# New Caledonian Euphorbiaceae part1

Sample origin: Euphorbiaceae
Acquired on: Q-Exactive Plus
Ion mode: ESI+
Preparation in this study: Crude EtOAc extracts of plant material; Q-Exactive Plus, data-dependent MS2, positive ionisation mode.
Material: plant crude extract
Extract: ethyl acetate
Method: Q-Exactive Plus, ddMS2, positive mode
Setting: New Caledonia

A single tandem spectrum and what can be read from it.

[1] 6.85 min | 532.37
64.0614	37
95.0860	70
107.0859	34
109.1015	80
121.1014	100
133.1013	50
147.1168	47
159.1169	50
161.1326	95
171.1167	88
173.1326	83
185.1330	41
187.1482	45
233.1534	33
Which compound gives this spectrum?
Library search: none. Formula: undetermined. By mass alone: 173.1326 C13H17+, 171.1167 C13H15+, 161.1326 C12H17+.
